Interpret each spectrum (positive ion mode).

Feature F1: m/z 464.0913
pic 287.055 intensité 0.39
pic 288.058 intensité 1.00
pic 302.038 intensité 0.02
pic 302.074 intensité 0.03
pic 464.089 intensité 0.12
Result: Precursor loses C6H8O6 to 288.058. Candidate ion formulas, none certain: C23H18N3O6S+ (score 0.27, explains 100%). Eluted at 4.7 min.

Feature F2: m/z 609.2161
pic 127.039 intensité 0.01
pic 149.020 intensité 0.01
pic 159.044 intensité 0.01
pic 185.042 intensité 0.01
pic 271.031 intensité 0.01
pic 271.060 intensité 0.21 [C15H11O5+]
pic 287.055 intensité 0.01
pic 301.074 intensité 0.01
pic 321.130 intensité 0.02 [C15H22NaO6+]
pic 483.183 intensité 0.42 [C21H32NaO11+]
pic 609.215 intensité 1.00 [C27H38NaO14+ (precursor)]
Result: Tentative composition C27H38NaO14+. Estimated probability 0.73. Eluted at 4.8 min.

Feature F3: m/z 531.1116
pic 85.925 intensité 0.01
pic 185.042 intensité 0.17 [C6H10NaO5+]
pic 300.724 intensité 0.01
pic 345.704 intensité 0.01
pic 368.050 intensité 0.10 [C17H13NaO8+•]
pic 369.058 intensité 0.29 [C17H14NaO8+]
pic 531.111 intensité 1.00 [C23H24NaO13+ (precursor)]
Result: Likely Syringetin-3-O-glucoside, COc1cc(-c2oc3cc(O)cc(O)c3c(=O)c2OC2OC(CO)C(O)C(O)C2O)cc(OC)c1O or a close isomer (C23H24O13, [M+Na]+). Class: Flavonoids. Estimated probability 0.83. Eluted at 4.8 min.
Ranked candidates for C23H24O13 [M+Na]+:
  0.08 Syringetin-3-O-glucoside, COc1cc(-c2oc3cc(O)cc(O)c3c(=O)c2OC2OC(CO)C(O)C(O)C2O)cc(OC)c1O
  0.04 eupatolitin 3-glucoside, COc1cc2oc(-c3ccc(O)c(O)c3)c(OC3OC(CO)C(O)C(O)C3O)c(=O)c2c(O)c1OC
  0.88 something else

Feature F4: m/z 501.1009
pic 67.890 intensité 0.01
pic 108.947 intensité 0.01
pic 130.871 intensité 0.01
pic 156.838 intensité 0.01
pic 172.141 intensité 0.01
pic 173.092 intensité 0.03
pic 175.118 intensité 0.02
pic 185.042 intensité 0.22 [C6H10NaO5+]
pic 190.866 intensité 0.01
pic 313.688 intensité 0.01
pic 338.039 intensité 0.08 [C16H11NaO7+•]
pic 339.047 intensité 0.20 [C16H12NaO7+]
pic 501.099 intensité 1.00 [C22H22NaO12+ (precursor)]
Result: Tentatively Isorhamnetin-3-O-glucoside, COc1cc(-c2oc3cc(O)cc(O)c3c(=O)c2OC2OC(CO)C(O)C(O)C2O)ccc1O or a related isomer (C22H22O12, [M+Na]+). Class: Flavonoids. Estimated probability 0.63. Eluted at 4.8 min.
Ranked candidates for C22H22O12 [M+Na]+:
  0.63 Isorhamnetin-3-O-glucoside, COc1cc(-c2oc3cc(O)cc(O)c3c(=O)c2OC2OC(CO)C(O)C(O)C2O)ccc1O
  0.20 Rhamnetin 3-galactoside, COc1cc(O)c2c(=O)c(OC3OC(CO)C(O)C(O)C3O)c(-c3ccc(O)c(O)c3)oc2c1
  0.17 something else

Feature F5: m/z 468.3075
pic 110.072 intensité 0.69 [C5H8N3+]
pic 138.066 intensité 0.03
pic 156.077 intensité 1.00 [C6H10N3O2+]
pic 280.165 intensité 0.02
pic 288.206 intensité 0.02
pic 304.202 intensité 0.16 [C17H26N3O2+]
pic 306.058 intensité 0.02
pic 332.196 intensité 0.05
pic 334.213 intensité 0.03
pic 350.207 intensité 0.92 [C18H28N3O4+]
pic 368.270 intensité 0.02
pic 386.279 intensité 0.11 [C23H36N3O2+ (loss of CH6O4)]
pic 404.289 intensité 0.04 [C23H38N3O3+ (loss of CH2O2 + H2O)]
pic 414.275 intensité 0.18 [C24H36N3O3+ (loss of 3 H2O)]
pic 432.285 intensité 0.41 [C24H38N3O4+ (loss of 2 H2O)]
pic 450.298 intensité 0.26 [C24H40N3O5+ (loss of H2O)]
pic 468.301 intensité 0.06
Result: C24H42N3O6+; most likely C24H41N3O6 as [M+H]+. No structure assigned. Estimated probability 0.82. Eluted at 4.8 min.

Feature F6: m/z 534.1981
pic 93.070 intensité 0.10 [C7H9+]
pic 107.086 intensité 0.04
pic 121.101 intensité 0.21 [C9H13+]
pic 149.096 intensité 0.14 [C10H13O+]
pic 167.107 intensité 0.02
pic 206.045 intensité 1.00 [C10H8NO4+]
pic 293.138 intensité 0.06 [C16H21O5+]
pic 311.148 intensité 0.04
pic 516.188 intensité 0.06 [C26H30NO10+ (loss of H2O)]
Result: Tentative composition C26H32NO11+. Class: Saccharolipids. Estimated probability 0.89. Eluted at 4.9 min.

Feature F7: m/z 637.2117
pic 127.039 intensité 0.03 [C6H7O3+]
pic 130.102 intensité 0.02
pic 136.906 intensité 0.03
pic 157.824 intensité 0.03
pic 158.048 intensité 0.02
pic 261.318 intensité 0.02
pic 287.054 intensité 0.12 [C15H11O6+]
pic 321.129 intensité 0.03 [C24H17O+]
pic 483.185 intensité 0.11 [C23H31O11+]
pic 504.902 intensité 0.03
pic 597.101 intensité 0.03
pic 601.183 intensité 0.02
pic 604.190 intensité 0.02
pic 619.200 intensité 0.10 [C30H35O14+ (loss of H2O)]
pic 637.209 intensité 1.00 [C30H37O15+ (precursor)]
Result: Ion formula C30H37O15+; adduct and structure open. A better scan would help confirm this. Estimated probability 0.91. Eluted at 4.9 min.

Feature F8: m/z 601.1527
pic 147.044 intensité 0.05 [C9H7O2+]
pic 185.042 intensité 0.02
pic 311.073 intensité 0.14 [C12H16NaO8+]
pic 331.078 intensité 0.02
pic 413.120 intensité 0.16 [C20H22NaO8+]
pic 457.111 intensité 0.02
pic 475.121 intensité 1.00 [C21H24NaO11+]
pic 601.153 intensité 0.27 [C27H30NaO14+ (precursor)]
Result: Tentatively Cc1occc(=O)c1OC1OC(COC(=O)CC(C)(O)CC(=O)O)C(OC(=O)C=Cc2ccc(O)cc2)C(O)C1O or a related isomer (C27H30O14, [M+Na]+). Class: Saccharolipids. Estimated probability 0.52. Eluted at 5.0 min.
Ranked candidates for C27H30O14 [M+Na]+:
  0.23 Cc1occc(=O)c1OC1OC(COC(=O)CC(C)(O)CC(=O)O)C(OC(=O)C=Cc2ccc(O)cc2)C(O)C1O
  0.21 Cc1occc(=O)c1OC1OC(COC(=O)CC(C)(O)CC(=O)O)C(O)C(OC(=O)C=Cc2ccc(O)cc2)C1O
  0.17 Cc1occc(=O)c1OC1OC(COC(=O)CC(C)(O)CC(=O)O)C(O)C(O)C1OC(=O)C=Cc1ccc(O)cc1
  0.39 something else

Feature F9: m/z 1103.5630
pic 85.029 intensité 0.54 [C4H5O2+]
pic 97.029 intensité 0.07 [C5H5O2+]
pic 111.044 intensité 0.13 [C6H7O2+]
pic 129.055 intensité 0.29 [C6H9O3+]
pic 141.018 intensité 0.24 [C6H5O4+]
pic 145.101 intensité 0.08 [C11H13+]
pic 147.065 intensité 0.18 [C6H11O4+]
pic 147.117 intensité 0.08 [C11H15+]
pic 159.029 intensité 0.08 [C6H7O5+]
pic 161.133 intensité 0.10 [C12H17+]
pic 163.061 intensité 0.10 [C6H11O5+]
pic 193.159 intensité 0.12 [C13H21O+]
pic 201.163 intensité 0.11 [C15H21+]
pic 215.179 intensité 0.10 [C16H23+]
pic 231.174 intensité 0.08 [C16H23O+]
pic 305.086 intensité 0.10 [C12H17O9+]
pic 336.189 intensité 0.08
pic 401.321 intensité 0.09 [C30H41+]
pic 407.332 intensité 0.08 [C29H43O+]
pic 419.330 intensité 0.63 [C30H43O+]
pic 437.341 intensité 1.00 [C30H45O2+]
pic 455.349 intensité 0.19
pic 583.399 intensité 0.17
pic 595.362 intensité 0.15
pic 601.410 intensité 0.18
pic 613.373 intensité 0.16 [C36H53O8+]
pic 670.517 intensité 0.08
pic 746.156 intensité 0.07
Result: Tentatively CC1OC(OC2C(OC3C(OC4CCC5(C)C(CCC6(C)C5CC=C5C7CC(C)(C)CC(OC8OC(C)C(O)C(O)C8O)C7(C)CC(=O)C56C)C4(C)CO)OC(C(=O)O)C(O)C3O)OC(CO)C(O)C2O)C(O)C(O)C1O or a related isomer (C54H86O23, [M+H]+). Estimated probability 0.51. Eluted at 5.0 min.
Ranked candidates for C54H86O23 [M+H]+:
  0.41 CC1OC(OC2C(OC3C(OC4CCC5(C)C(CCC6(C)C5CC=C5C7CC(C)(C)CC(OC8OC(C)C(O)C(O)C8O)C7(C)CC(=O)C56C)C4(C)CO)OC(C(=O)O)C(O)C3O)OC(CO)C(O)C2O)C(O)C(O)C1O
  0.10 CC1OC(OC(=O)C23CCC(C)(C)CC2C2=CCC4C5(C)CCC(OC6OC(C(=O)O)C(O)C(OC7OC(C)C(O)C(O)C7O)C6OC6OC(CO)C(O)C(O)C6O)C(C)(C)C5CCC4(C)C2(C)CC3O)C(O)C(O)C1O
  0.08 CC1OC(OC2C(OC3C(OC4CCC5(C)C(CCC6(C)C5CC=C5C7CC(C)(C)C(OC8OC(C)C(O)C(O)C8O)CC7(C)CCC56C)C4(C)CO)OC(C(=O)O)C(O)C3O)OC(C(=O)O)C(O)C2O)C(O)C(O)C1O
  0.04 Cyaonoside A, CC1OC(OC2C(O)C(C(=O)O)OC(OC3CCC4(C)C(CCC5(C)C4CC=C4C6CC(C)(C)CCC6(C(=O)OC6OC(CO)C(O)C(O)C6O)CCC45C)C3(C)C)C2OC2OC(CO)C(O)C(O)C2O)C(O)C(O)C1O
  0.04 CC1OC(OC2C(OC3C(OC4CCC5(C)C(CCC6(C)C5CC=C5C7CC(C)(C)CCC7(C(=O)OC7OC(CO)C(O)C(O)C7O)CCC56C)C4(C)C)OC(C(=O)O)C(O)C3O)OC(CO)C(O)C2O)C(O)C(O)C1O
  0.33 something else

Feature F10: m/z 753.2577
pic 62.975 intensité 0.01
pic 185.042 intensité 0.02 [C6H10NaO5+]
pic 203.099 intensité 0.02
pic 235.919 intensité 0.02
pic 312.883 intensité 0.02
pic 321.131 intensité 0.07 [C15H22NaO6+]
pic 329.084 intensité 0.10 [C12H18NaO9+]
pic 381.970 intensité 0.02
pic 455.115 intensité 0.05 [C18H24NaO12+]
pic 465.175 intensité 0.03
pic 483.182 intensité 0.06 [C21H32NaO11+]
pic 565.226 intensité 0.16
pic 574.769 intensité 0.02
pic 609.217 intensité 0.07
pic 627.227 intensité 0.30
pic 691.256 intensité 0.02 [C32H44NaO15+ (loss of CH2O3)]
pic 753.256 intensité 1.00 [C33H46NaO18+ (precursor)]
Result: Tentative composition C33H46NaO18+. Estimated probability 0.79. Eluted at 5.0 min.

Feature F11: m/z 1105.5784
pic 85.029 intensité 0.41 [C4H5O2+]
pic 95.086 intensité 0.09 [C7H11+]
pic 109.101 intensité 0.13 [C8H13+]
pic 111.044 intensité 0.11 [C6H7O2+]
pic 129.055 intensité 0.25 [C6H9O3+]
pic 141.018 intensité 0.25 [C6H5O4+]
pic 147.065 intensité 0.17 [C6H11O4+]
pic 149.133 intensité 0.10 [C11H17+]
pic 161.132 intensité 0.08 [C12H17+]
pic 163.060 intensité 0.08 [C6H11O5+]
pic 163.148 intensité 0.09 [C12H19+]
pic 175.148 intensité 0.09 [C13H19+]
pic 177.164 intensité 0.09 [C13H21+]
pic 189.164 intensité 0.10 [C14H21+]
pic 201.164 intensité 0.11 [C15H21+]
pic 203.179 intensité 0.14 [C15H23+]
pic 205.158 intensité 0.10 [C14H21O+]
pic 215.179 intensité 0.11 [C16H23+]
pic 219.174 intensité 0.12 [C15H23O+]
pic 233.190 intensité 0.11 [C16H25O+]
pic 305.087 intensité 0.09 [C12H17O9+]
pic 381.315 intensité 0.11 [C27H41O+]
pic 403.335 intensité 0.10 [C30H43+]
pic 409.345 intensité 0.10 [C29H45O+]
pic 421.346 intensité 0.65 [C30H45O+]
pic 439.357 intensité 1.00 [C30H47O2+]
pic 457.368 intensité 0.11 [C30H49O3+]
pic 597.376 intensité 0.08
Result: Tentatively CC1OC(OC2C(OC3C(OC4CCC5(C)C(CCC6(C)C5CC=C5C7CC(C)(CO)CC(OC8OC(C)C(O)C(O)C8O)C7(C)CCC56C)C4(C)CO)OC(C(=O)O)C(O)C3O)OC(CO)C(O)C2O)C(O)C(O)C1O or a related isomer (C54H88O23, [M+H]+). Class: Prenol lipids. Estimated probability 0.52. Eluted at 5.0 min.

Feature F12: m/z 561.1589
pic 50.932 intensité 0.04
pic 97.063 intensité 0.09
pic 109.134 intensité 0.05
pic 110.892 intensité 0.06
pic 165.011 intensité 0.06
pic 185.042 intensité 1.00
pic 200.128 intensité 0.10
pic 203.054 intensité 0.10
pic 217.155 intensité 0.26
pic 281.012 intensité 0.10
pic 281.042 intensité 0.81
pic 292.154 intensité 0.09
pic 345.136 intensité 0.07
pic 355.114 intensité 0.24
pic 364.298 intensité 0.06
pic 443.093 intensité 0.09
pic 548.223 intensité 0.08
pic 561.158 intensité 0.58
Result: Tentative composition C27H29O13+. A better scan would help confirm this. Much of the strong signal is not assigned to this ion. Eluted at 5.0 min.

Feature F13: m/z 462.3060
pic 71.050 intensité 0.05 [C4H7O+]
pic 81.070 intensité 0.05 [C6H9+]
pic 95.086 intensité 0.06 [C7H11+]
pic 105.071 intensité 0.03
pic 109.102 intensité 0.04
pic 121.101 intensité 0.03
pic 125.096 intensité 0.19 [C8H13O+]
pic 127.112 intensité 0.06 [C8H15O+]
pic 133.101 intensité 0.23 [C10H13+]
pic 136.061 intensité 0.03
pic 138.055 intensité 0.08
pic 139.111 intensité 0.03
pic 143.107 intensité 0.64 [C8H15O2+]
pic 147.117 intensité 0.06 [C11H15+]
pic 149.132 intensité 0.15 [C11H17+]
pic 159.117 intensité 0.05 [C12H15+]
pic 161.133 intensité 0.04
pic 167.143 intensité 0.97 [C11H19O+]
pic 169.122 intensité 0.09 [C10H17O2+]
pic 201.164 intensité 0.11 [C15H21+]
pic 219.174 intensité 1.00 [C15H23O+]
pic 237.185 intensité 0.26 [C15H25O2+]
pic 287.055 intensité 0.05
pic 299.091 intensité 0.03
pic 300.094 intensité 0.06
pic 366.396 intensité 0.03
pic 371.382 intensité 0.03
pic 462.302 intensité 0.10 [C23H44NO8+ (precursor)]
Result: C23H44NO8+; most likely C23H40O8 as [M+NH4]+. No structure assigned. Estimated probability 0.80. Eluted at 5.1 min.

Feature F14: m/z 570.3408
pic 86.097 intensité 0.05 [C5H12N+]
pic 91.055 intensité 0.03
pic 97.029 intensité 0.02
pic 104.107 intensité 0.98 [C5H14NO+]
pic 109.029 intensité 0.04
pic 127.039 intensité 0.09 [C6H7O3+]
pic 165.127 intensité 0.03
pic 184.073 intensité 1.00 [C5H15NO4P+]
pic 229.143 intensité 0.06 [C12H21O4+]
pic 287.090 intensité 0.04
pic 373.187 intensité 0.02
pic 434.230 intensité 0.02
pic 452.240 intensité 0.23 [C20H39NO8P+]
pic 516.310 intensité 0.04
pic 534.320 intensité 0.15 [C26H49NO8P+ (loss of 2 H2O)]
pic 552.330 intensité 0.20 [C26H51NO9P+ (loss of H2O)]
pic 570.341 intensité 0.19 [C26H53NO10P+ (precursor)]
Result: A weak lead: LPC 18:1;O3, C26H52NO10P, [M+H]+. Estimated probability 0.93. Eluted at 5.2 min.

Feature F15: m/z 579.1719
pic 85.029 intensité 0.12 [C4H5O2+]
pic 97.029 intensité 0.19 [C5H5O2+]
pic 99.044 intensité 0.03
pic 103.039 intensité 0.17 [C4H7O3+]
pic 109.029 intensité 0.10 [C6H5O2+]
pic 127.039 intensité 1.00 [C6H7O3+]
pic 145.049 intensité 0.24 [C6H9O4+]
pic 147.044 intensité 0.52 [C9H7O2+]
pic 163.060 intensité 0.03
pic 169.049 intensité 0.03
pic 187.060 intensité 0.04
pic 231.065 intensité 0.03
pic 271.082 intensité 0.03
Result: Tentatively Cc1occc(=O)c1OC1OC(COC(=O)CC(C)(O)CC(=O)O)C(O)C(OC(=O)C=Cc2ccc(O)cc2)C1O or a related isomer (C27H30O14, [M+H]+). Class: Saccharolipids. Estimated probability 0.52. Eluted at 5.2 min.
Ranked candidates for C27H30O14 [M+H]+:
  0.27 Cc1occc(=O)c1OC1OC(COC(=O)CC(C)(O)CC(=O)O)C(O)C(OC(=O)C=Cc2ccc(O)cc2)C1O
  0.14 Cc1occc(=O)c1OC1OC(COC(=O)CC(C)(O)CC(=O)O)C(OC(=O)C=Cc2ccc(O)cc2)C(O)C1O
  0.13 Cc1occc(=O)c1OC1OC(COC(=O)CC(C)(O)CC(=O)O)C(O)C(O)C1OC(=O)C=Cc1ccc(O)cc1
  0.46 something else

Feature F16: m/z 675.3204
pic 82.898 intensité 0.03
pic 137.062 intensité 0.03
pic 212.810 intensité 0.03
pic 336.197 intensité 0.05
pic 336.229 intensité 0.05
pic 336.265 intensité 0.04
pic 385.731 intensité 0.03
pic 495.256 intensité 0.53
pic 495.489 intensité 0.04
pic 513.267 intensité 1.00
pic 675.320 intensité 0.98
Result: Tentative composition C32H51O15+. A better scan would help confirm this. Eluted at 5.2 min.

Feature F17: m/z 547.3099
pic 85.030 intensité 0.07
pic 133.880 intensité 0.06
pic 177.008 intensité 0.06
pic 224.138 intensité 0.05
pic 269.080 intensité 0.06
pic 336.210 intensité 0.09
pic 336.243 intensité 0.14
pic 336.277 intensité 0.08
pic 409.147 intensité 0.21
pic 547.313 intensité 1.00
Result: Tentative composition C27H47O11+. This ion alone may not settle the call. Eluted at 5.3 min.

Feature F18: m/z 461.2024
pic 71.013 intensité 0.08 [C3H3O2+]
pic 73.029 intensité 0.06 [C3H5O2+]
pic 81.070 intensité 0.27 [C6H9+]
pic 85.029 intensité 0.17 [C4H5O2+]
pic 91.055 intensité 0.06 [C7H7+]
pic 97.028 intensité 0.13 [C5H5O2+]
pic 103.039 intensité 0.07 [C4H7O3+]
pic 105.070 intensité 0.14 [C8H9+]
pic 107.086 intensité 0.08 [C8H11+]
pic 113.023 intensité 0.16 [C5H5O3+]
pic 119.086 intensité 0.08 [C9H11+]
pic 121.101 intensité 0.13 [C9H13+]
pic 123.117 intensité 0.21 [C9H15+]
pic 131.034 intensité 0.11 [C5H7O4+]
pic 141.018 intensité 0.17 [C6H5O4+]
pic 147.117 intensité 1.00 [C11H15+]
pic 159.029 intensité 0.11 [C6H7O5+]
pic 165.127 intensité 0.91 [C11H17O+]
pic 183.138 intensité 0.14 [C11H19O2+]
pic 193.122 intensité 0.13 [C12H17O2+]
pic 215.055 intensité 0.11 [C9H11O6+]
pic 229.143 intensité 0.33 [C12H21O4+]
pic 267.159 intensité 0.27 [C15H23O4+]
pic 285.170 intensité 0.57 [C15H25O5+]
pic 299.090 intensité 0.07
pic 309.169 intensité 0.09 [C17H25O5+]
pic 443.097 intensité 0.07
pic 461.203 intensité 0.32 [C21H33O11+ (precursor)]
Result: Tentative composition C21H33O11+. Estimated probability 0.78. Eluted at 5.4 min.

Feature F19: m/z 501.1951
pic 70.002 intensité 0.01
pic 112.998 intensité 0.01
pic 126.906 intensité 0.01
pic 164.863 intensité 0.01
pic 325.162 intensité 0.19 [C15H26NaO6+]
pic 339.050 intensité 0.04
pic 363.676 intensité 0.01
pic 367.173 intensité 0.03 [C17H28NaO7+]
pic 442.531 intensité 0.01
pic 445.207 intensité 0.01
pic 457.203 intensité 0.03 [C20H34NaO10+ (loss of CO2)]
pic 483.182 intensité 0.01 [C21H32NaO11+ (loss of H2O)]
pic 501.194 intensité 1.00 [C21H34NaO12+ (precursor)]
Result: C21H34NaO12+; most likely C21H34O12 as [M+Na]+. No structure assigned. This ion alone may not settle the call. Estimated probability 0.88. Eluted at 5.4 min.

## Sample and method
Organism or sample type: Robinia viscosa
Instrument: Orbitrap Fusion
Study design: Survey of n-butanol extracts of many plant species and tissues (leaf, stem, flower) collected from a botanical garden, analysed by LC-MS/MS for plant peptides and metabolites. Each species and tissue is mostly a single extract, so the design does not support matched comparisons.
Setting: botanical garden, adult live plants
Dataset: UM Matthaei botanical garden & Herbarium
